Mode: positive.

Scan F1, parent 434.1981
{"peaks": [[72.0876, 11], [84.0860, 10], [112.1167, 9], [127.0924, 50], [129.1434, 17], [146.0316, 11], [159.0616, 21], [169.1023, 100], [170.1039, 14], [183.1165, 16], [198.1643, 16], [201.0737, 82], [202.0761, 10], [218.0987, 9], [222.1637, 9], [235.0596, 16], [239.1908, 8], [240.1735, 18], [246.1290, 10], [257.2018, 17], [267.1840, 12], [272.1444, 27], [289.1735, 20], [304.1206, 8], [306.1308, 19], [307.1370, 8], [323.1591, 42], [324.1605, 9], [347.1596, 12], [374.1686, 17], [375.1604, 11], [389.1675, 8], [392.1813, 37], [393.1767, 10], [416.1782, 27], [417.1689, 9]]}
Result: Losses from the precursor: C6H10O5 to 272.1444. Small ions: 169.1023 C13H13+. Retention 71 s.

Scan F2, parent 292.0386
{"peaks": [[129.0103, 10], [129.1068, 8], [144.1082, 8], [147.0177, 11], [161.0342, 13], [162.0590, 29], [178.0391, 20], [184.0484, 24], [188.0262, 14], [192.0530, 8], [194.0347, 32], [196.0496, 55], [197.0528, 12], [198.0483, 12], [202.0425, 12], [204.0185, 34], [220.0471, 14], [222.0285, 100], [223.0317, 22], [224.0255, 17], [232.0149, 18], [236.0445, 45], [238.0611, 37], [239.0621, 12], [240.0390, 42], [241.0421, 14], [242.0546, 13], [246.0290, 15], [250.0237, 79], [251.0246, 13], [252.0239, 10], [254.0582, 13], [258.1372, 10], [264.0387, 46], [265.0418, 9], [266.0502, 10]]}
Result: Likely metal adduct ion. This scan alone may not settle the call. Estimated probability 0.71. Retention 37 s.

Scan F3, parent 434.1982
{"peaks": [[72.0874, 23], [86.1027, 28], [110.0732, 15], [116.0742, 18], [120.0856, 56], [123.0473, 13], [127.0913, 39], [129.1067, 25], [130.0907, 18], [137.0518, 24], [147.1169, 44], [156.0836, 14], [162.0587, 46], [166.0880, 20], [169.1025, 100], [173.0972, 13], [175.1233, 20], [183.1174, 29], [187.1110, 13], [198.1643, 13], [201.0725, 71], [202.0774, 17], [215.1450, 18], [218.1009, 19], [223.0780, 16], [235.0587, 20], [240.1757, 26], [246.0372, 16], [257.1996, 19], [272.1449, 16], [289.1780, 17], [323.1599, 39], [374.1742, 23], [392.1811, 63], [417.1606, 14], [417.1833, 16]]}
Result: Losses from the precursor: C6H10O5 to 272.1449. Small ions: 169.1025 C13H13+. Retention 54 s.

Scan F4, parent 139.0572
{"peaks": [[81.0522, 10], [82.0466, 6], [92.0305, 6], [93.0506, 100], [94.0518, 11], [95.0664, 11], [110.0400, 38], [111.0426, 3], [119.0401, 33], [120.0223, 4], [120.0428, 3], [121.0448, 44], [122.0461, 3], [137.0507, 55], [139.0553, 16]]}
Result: Losses from the precursor: CO2 to 95.0664, CH2O2 to 93.0506. Retention 29 s.

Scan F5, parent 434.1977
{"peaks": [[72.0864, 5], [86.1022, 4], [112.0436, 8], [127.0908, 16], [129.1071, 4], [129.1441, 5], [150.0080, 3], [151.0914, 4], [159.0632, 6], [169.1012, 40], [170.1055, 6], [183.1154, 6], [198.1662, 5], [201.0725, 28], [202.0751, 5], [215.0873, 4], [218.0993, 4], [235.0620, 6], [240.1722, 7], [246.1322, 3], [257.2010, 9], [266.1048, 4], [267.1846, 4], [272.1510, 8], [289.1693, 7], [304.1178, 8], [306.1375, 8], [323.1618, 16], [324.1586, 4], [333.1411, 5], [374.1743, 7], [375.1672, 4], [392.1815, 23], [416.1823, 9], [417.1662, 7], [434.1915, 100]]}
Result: Losses from the precursor: C2H4O2 to 374.1743. Retention 69 s.

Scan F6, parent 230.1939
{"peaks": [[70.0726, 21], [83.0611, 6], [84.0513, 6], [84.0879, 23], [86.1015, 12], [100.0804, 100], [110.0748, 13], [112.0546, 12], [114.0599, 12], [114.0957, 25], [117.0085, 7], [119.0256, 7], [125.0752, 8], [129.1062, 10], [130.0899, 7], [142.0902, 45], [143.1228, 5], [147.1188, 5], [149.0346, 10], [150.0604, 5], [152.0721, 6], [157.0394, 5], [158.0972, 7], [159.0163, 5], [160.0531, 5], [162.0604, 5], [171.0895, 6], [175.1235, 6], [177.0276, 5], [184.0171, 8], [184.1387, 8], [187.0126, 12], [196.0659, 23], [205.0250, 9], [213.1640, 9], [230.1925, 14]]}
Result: Small ions: 147.1188 C11H15+. Retention 36 s.

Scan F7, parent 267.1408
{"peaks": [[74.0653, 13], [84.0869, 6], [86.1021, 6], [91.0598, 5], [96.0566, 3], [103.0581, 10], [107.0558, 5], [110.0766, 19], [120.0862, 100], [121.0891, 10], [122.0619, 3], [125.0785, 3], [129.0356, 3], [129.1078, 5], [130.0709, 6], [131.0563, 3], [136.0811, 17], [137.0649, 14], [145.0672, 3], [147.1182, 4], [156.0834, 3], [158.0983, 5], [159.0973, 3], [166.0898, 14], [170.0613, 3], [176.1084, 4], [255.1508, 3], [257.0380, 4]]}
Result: Tentative composition C18H19O2+. The call may need more than this one scan. Some main peaks are unassigned, so the spectrum may be mixed. Retention 148 s.

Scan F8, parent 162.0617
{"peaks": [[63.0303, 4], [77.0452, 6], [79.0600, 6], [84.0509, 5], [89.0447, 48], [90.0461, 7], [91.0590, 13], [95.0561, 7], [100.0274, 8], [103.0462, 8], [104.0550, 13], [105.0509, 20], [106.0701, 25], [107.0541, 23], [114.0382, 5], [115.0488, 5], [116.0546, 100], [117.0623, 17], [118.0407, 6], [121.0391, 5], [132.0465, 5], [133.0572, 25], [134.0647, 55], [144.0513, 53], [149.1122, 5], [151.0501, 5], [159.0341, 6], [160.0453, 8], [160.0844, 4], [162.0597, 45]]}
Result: Likely formula C6H11NO2S ([M+H]+, ion C6H12NO2S+). Estimated probability 0.85. Retention 43 s.
Assigned peaks: 162.0597 precursor; 134.0647 C5H12NOS+ (CO lost); 116.0546 C5H10NS+ (CH2O2 lost); 114.0382 C5H8NS+ (CH4O2 lost); 107.0541 C4H11OS+ (C2HNO lost); 106.0701 C4H12NS+ (C2O2 lost); 104.0550 C4H10NS+ (C2H2O2 lost); 91.0590 C4H11S+ (C2HNO2 lost)

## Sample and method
Sample origin: Mus musculus
MS platform: impact
Sample metadata: material: feces; treatment: Trypanosoma cruzi infection (CL+Luc); infection phase: post; health: Chagas disease (infected); latitude and longitude as deposited: 32.84 N, 117.26 W; time: day 10 post-infection; method: LC-MS C18 positive ESI, maXis Impact; extract: 50% methanol
Tags: Chagas, fecal, Trypanosoma cruzi
